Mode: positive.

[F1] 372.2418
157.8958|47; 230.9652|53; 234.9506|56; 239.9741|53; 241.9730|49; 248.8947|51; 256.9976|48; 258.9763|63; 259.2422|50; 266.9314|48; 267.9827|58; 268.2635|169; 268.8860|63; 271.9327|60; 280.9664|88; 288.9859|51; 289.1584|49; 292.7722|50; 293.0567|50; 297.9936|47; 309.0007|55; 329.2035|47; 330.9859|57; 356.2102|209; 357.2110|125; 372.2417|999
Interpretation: Tentative composition C25H30N3+. Retention time: 7.8 min.

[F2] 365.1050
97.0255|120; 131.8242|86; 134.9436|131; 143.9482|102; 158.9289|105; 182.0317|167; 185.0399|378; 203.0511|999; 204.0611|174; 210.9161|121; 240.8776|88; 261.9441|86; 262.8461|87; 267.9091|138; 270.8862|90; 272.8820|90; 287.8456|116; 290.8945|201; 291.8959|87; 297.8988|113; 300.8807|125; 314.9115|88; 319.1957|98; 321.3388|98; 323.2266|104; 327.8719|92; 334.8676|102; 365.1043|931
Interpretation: Tentative composition C12H22NaO11+. Retention time: 0.3 min.

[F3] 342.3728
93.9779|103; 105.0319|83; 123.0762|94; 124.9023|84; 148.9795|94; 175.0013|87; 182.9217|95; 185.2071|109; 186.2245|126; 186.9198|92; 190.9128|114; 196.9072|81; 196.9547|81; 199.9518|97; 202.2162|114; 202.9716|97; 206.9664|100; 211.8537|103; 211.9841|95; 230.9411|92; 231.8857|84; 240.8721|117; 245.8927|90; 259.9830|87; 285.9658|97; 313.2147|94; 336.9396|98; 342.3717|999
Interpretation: Tentative composition C22H48NO+. A better scan would help confirm this. Retention time: 8.0 min.

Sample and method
Study organism: Mus musculus
MS platform: maXis
Preparation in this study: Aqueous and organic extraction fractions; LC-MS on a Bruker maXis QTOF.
Title: Mouse dataset
